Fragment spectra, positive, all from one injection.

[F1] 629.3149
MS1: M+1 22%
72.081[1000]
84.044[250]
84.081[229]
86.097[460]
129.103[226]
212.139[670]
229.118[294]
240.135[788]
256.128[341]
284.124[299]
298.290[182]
Fragments with one fitting formula: 86.097 C5H12N+, 84.081 C5H10N+, 72.081 C4H10N+. Often a marker: 86.097 (leucine or isoleucine immonium), 84.081 (lysine or pipecolate immonium); isomers are possible. Observed at 9.5 min. Energy setting: 32.

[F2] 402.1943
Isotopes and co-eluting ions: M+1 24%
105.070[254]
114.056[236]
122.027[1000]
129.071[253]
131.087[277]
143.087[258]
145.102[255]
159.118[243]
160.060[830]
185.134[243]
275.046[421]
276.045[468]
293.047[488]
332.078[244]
Fragments with one fitting formula: 145.102 C11H13+, 114.056 C5H8NO2+, 105.070 C8H9+. Observed at 9.5 min. Energy setting: 32.

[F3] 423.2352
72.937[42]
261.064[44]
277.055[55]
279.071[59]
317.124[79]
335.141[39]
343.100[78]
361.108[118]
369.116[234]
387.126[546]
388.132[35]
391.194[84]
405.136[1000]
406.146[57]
Tentative composition C21H36NaO7+. This ion alone may not settle the call. Much of the strong signal is not assigned to this ion. The spectrum may be mixed. Observed at 9.6 min. Energy setting: 32.

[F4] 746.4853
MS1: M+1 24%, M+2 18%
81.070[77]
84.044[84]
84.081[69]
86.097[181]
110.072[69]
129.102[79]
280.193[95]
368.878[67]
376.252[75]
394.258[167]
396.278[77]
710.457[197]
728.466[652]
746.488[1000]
The ion is C42H68NO10+. A better scan would help confirm this. Observed at 9.7 min. Energy setting: 32.

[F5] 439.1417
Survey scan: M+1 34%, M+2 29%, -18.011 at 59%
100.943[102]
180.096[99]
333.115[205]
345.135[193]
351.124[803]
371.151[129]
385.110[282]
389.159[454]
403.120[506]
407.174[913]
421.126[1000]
Neutral losses: 2 H2O to 403.120, 3 H2O to 385.110. Observed at 9.7 min. Energy setting: 32.

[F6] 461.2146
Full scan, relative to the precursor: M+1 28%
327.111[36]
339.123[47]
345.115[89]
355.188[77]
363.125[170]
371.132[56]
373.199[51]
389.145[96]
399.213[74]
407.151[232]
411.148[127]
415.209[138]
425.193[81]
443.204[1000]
Tentative composition C23H34NaO8+. A better scan would help confirm this. Observed at 9.8 min. Energy setting: 32.
Annotated peaks: 443.204 C23H32NaO7+ (H2O lost); 415.209 C22H32NaO6+ (CH2O2 lost); 399.213 C22H32NaO5+ (CH2O3 lost); 373.199 C20H30NaO5+ (C3H4O3 lost); 355.188 C20H28NaO4+ (C3H6O4 lost)

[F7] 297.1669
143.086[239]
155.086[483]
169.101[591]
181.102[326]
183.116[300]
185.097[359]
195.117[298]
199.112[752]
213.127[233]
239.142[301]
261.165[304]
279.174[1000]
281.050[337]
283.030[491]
Tentative composition C14H26NaO5+. This spectrum alone may not be enough to confirm it. The spectrum may be mixed. Observed at 9.8 min. Energy setting: 32.

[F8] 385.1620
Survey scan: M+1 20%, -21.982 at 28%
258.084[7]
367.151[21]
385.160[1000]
The ion is C20H26NaO6+. A better scan would help confirm this. Observed at 9.9 min. Energy setting: 32.
Annotated peaks: 385.160 precursor; 367.151 C20H24NaO5+ (H2O lost)
Structure candidates for C20H26O6 [M+Na]+, most likely first: Enmein, C=C1C(=O)C23CC1CCC2C12COC(O)C1C(C)(C)C(O)CC2OC3=O (30%); C=C1C(=O)C23C(O)C1CCC2C12COC3(O)C(O)C1C(C)(C)CCC2=O (9%); C=C1C(=O)C23C(O)C1CCC2C12C=CC(O)C(C)(C)C1C(O)C3(O)OC2 (4%); other (57%)

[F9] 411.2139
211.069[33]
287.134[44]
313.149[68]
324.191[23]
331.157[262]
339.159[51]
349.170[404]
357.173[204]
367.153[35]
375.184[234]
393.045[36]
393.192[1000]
Tentative composition C23H32NaO5+. This ion alone may not settle the call. Much of the strong signal is not assigned to this ion. The spectrum may be mixed. Observed at 10.0 min. Energy setting: 32.

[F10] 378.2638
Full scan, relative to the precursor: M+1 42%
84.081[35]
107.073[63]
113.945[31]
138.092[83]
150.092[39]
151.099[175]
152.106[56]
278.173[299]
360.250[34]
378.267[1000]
Fragments with one fitting formula: 138.092 C8H12NO+, 84.081 C5H10N+. Observed at 10.1 min. Energy setting: 32.

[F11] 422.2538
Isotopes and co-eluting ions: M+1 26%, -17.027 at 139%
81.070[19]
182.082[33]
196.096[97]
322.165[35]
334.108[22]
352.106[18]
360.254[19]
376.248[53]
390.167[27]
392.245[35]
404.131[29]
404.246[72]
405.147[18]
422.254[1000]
Tentative composition C23H36NO6+. Observed at 10.2 min. Energy setting: 32.

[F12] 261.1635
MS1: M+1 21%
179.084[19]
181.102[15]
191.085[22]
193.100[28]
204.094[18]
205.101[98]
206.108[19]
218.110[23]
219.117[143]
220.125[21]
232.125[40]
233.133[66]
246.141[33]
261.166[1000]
Neutral losses: C2H4 to 233.133, C3H6 to 219.117, C4H8 to 205.101, C5H8 to 193.100. Ranked ion formulas (unconfirmed): C20H21+ (score 0.89, explains 66%). If C20H21+: main product ions: 233.133 C18H17+, 219.117 C17H15+, 205.101 C16H13+, 193.100 C15H13+, 191.085 C15H11+, 181.102 C14H13+. Observed at 10.4 min. Energy setting: 32.

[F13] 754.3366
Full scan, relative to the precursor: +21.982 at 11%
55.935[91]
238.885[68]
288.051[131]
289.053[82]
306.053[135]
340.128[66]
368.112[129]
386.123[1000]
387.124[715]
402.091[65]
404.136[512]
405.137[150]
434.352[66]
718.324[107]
Unknown. Observed at 10.4 min. Energy setting: 32.

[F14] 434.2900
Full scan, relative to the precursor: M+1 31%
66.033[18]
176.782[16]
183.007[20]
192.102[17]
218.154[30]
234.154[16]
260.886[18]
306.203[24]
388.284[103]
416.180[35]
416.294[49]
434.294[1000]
Neutral losses: CH2O2 to 388.284. Fragments with one fitting formula: 66.033 C4H4N+. Observed at 10.5 min. Energy setting: 32.

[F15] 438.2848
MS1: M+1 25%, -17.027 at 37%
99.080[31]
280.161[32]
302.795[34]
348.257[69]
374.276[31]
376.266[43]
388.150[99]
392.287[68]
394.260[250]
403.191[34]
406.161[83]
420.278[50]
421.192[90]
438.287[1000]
The ion is C24H40NO6+. A better scan would help confirm this. Observed at 10.6 min. Energy setting: 32.

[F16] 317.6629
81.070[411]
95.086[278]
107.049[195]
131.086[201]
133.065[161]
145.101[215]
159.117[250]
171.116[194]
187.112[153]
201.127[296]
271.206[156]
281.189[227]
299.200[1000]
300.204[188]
Fragments with one fitting formula: 107.049 C7H7O+, 95.086 C7H11+, 81.070 C6H9+. The spectrum may be mixed. Observed at 10.7 min. Energy setting: 32.

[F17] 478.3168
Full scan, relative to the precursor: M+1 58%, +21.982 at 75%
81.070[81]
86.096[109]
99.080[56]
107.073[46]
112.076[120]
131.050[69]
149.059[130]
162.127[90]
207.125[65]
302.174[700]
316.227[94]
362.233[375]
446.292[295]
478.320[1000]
Neutral losses: CH4O to 446.292. Ranked ion formulas (unconfirmed): C27H44NO6+ (score 0.85, explains 82%). If C27H44NO6+: main product ions: 446.292 C26H40NO5+, 362.233 C21H32NO4+, 316.227 C20H30NO2+, 302.174 C18H24NO3+, 162.127 C11H16N+, 149.059 C9H9O2+, 131.050 C9H7O+, 112.076 C6H10NO+, 99.080 C6H11O+, 86.096 C5H12N+, 81.070 C6H9+. Observed at 10.8 min. Energy setting: 32.

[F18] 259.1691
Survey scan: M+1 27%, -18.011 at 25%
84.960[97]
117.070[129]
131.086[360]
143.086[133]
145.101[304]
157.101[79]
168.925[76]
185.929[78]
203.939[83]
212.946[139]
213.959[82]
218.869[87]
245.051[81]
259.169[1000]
Tentative composition C17H23O2+. Observed at 10.8 min. Energy setting: 32.
Annotated peaks: 259.169 precursor; 157.101 C12H13+ (C5H10O2 lost); 145.101 C11H13+ (C6H10O2 lost); 143.086 C11H11+ (C6H12O2 lost); 131.086 C10H11+ (C7H12O2 lost); 117.070 C9H9+ (C8H14O2 lost)

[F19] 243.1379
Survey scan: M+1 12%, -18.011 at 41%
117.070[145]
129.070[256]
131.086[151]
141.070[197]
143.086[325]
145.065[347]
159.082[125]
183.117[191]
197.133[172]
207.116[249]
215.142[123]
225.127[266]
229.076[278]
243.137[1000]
Neutral losses: H2O to 225.127, 2 H2O to 207.116, CH2O2 to 197.133, C2H4O2 to 183.117. Fragments with one fitting formula: 143.086 C11H11+, 141.070 C11H9+, 131.086 C10H11+, 129.070 C10H9+, 117.070 C9H9+. Observed at 10.8 min. Energy setting: 32.

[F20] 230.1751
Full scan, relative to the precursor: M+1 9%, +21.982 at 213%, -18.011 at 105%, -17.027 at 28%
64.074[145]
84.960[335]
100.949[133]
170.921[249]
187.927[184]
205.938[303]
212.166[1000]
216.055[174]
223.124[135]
Tentative composition C12H24NO3+. Much of the strong signal is not assigned to this ion. Observed at 10.9 min. Energy setting: 32.

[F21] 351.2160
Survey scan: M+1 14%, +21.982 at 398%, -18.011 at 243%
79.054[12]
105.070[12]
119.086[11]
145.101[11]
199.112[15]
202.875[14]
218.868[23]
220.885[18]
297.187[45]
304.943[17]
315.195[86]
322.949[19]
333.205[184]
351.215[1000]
Neutral losses: H2O to 333.205, 2 H2O to 315.195. Fragments with one fitting formula: 145.101 C11H13+, 105.070 C8H9+, 79.054 C6H7+. Observed at 10.9 min. Energy setting: 32.

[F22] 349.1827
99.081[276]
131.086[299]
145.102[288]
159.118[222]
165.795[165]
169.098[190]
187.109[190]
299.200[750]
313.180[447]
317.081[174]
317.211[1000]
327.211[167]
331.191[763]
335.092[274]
Fragments with one fitting formula: 145.102 C11H13+, 131.086 C10H11+, 99.081 C6H11O+. The spectrum may be mixed. Observed at 11.1 min. Energy setting: 32.

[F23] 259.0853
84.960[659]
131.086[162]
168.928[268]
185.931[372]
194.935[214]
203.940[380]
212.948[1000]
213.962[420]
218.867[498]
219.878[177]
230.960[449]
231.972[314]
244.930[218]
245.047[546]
Unassigned. The spectrum may be mixed. Observed at 11.1 min. Energy setting: 32.

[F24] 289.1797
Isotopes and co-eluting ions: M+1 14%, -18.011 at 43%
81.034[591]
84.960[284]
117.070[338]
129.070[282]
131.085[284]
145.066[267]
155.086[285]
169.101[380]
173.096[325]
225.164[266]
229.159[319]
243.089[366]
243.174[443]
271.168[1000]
Neutral losses: CH2O2 to 243.174, C2H4O2 to 229.159, CH2O2 + H2O to 225.164. Fragments with one fitting formula: 169.101 C13H13+, 131.085 C10H11+, 129.070 C10H9+, 117.070 C9H9+, 81.034 C5H5O+. Observed at 11.2 min. Energy setting: 32.

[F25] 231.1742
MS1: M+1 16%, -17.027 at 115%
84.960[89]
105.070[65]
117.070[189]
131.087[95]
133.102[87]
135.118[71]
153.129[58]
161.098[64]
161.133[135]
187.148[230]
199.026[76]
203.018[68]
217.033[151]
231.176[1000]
Fragments with one fitting formula: 133.102 C10H13+, 117.070 C9H9+, 105.070 C8H9+. Observed at 11.3 min. Energy setting: 32.

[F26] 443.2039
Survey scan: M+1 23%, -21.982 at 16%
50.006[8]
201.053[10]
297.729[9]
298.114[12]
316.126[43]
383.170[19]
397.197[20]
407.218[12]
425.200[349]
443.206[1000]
The ion is C23H32NaO7+. A better scan would help confirm this. Observed at 11.4 min. Energy setting: 32.

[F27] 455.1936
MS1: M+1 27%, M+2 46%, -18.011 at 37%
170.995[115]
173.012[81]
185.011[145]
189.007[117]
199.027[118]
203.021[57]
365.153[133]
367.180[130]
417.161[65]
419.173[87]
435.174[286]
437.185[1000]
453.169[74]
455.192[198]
Ranked ion formulas (unconfirmed): C22H32ClN2O6+ (score 0.20, explains 72%). Observed at 11.4 min. Energy setting: 32.

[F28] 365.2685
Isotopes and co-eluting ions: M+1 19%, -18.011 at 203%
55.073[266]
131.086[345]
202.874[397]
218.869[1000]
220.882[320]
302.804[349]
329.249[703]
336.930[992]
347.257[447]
Tentative composition C22H37O4+. Observed at 11.5 min. Energy setting: 32.

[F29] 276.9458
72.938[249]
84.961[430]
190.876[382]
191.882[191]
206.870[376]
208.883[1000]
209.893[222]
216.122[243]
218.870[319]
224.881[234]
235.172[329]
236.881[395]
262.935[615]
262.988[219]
Reads as inorganic or metal-containing ion. The spectrum may be mixed. Observed at 11.6 min. Energy setting: 32.

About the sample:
Species: Homo sapiens
MS platform: Thermo Q Exactive HF-X Orbitrap
Birth outcome: Not-live birth
Clinical group: normal semen quality
Material: seminal plasma
This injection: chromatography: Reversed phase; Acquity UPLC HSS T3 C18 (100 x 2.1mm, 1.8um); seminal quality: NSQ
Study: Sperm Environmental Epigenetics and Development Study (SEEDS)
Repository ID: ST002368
